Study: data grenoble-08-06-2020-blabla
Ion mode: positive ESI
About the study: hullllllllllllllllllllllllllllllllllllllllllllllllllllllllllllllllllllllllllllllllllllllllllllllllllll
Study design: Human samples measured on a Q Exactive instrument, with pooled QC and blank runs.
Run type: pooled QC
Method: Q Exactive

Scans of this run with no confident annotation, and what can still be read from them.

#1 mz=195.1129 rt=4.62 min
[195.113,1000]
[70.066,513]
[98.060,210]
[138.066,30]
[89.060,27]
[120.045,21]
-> Tentatively O=C1C2CCCN2C(=O)C2CCCN12 or a related isomer (C10H14N2O2, [M+H]+). Estimated probability 0.67.
Peaks:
- 70.066 C4H8N+
- 98.060 C5H8NO+ (loss of C5H7NO)
- 120.045 C7H6NO+ (loss of C3H9NO)
- 195.113 C10H15N2O2+ precursor
Chance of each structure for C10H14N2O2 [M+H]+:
- O=C1C2CCCN2C(=O)C2CCCN12: 67%
- not listed: 33%

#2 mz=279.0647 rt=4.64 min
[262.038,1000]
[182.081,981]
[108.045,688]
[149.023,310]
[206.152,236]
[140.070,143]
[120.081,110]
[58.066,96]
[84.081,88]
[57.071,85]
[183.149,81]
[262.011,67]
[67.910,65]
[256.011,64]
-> Ion C9H15N2O6S+, likely [M+NH4]+ of C9H11NO6S; structure open. Class: Organic sulfuric acids and derivatives. Estimated probability 0.96.
Peaks:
- 57.071 C4H9+
- 58.066 C3H8N+
- 84.081 C5H10N+
- 108.045 C6H6NO+
- 120.081 C8H10N+
- 140.070 C7H10NO2+
- 149.023 C8H5O3+
- 182.081 C9H12NO3+ (loss of H3NO3S)
Chance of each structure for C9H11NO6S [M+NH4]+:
- (4-acetamido-2-methoxyphenyl) hydrogen sulfate, COc1cc(NC(C)=O)ccc1OS(=O)(=O)O: 21%
- COc1ccc(NC(C)=O)cc1OS(=O)(=O)O (in silico): 9%
- 2-methoxyacetaminophen sulfate, COc1cc(OS(=O)(=O)O)ccc1NC(C)=O: 4%
- not listed: 66%

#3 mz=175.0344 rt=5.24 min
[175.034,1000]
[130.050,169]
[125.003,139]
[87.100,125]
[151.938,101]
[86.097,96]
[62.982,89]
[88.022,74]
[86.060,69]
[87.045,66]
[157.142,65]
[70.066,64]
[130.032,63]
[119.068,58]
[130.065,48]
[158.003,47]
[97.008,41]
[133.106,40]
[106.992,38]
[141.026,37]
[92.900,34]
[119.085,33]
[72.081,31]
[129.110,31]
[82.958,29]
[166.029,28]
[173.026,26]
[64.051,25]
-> Not annotated.
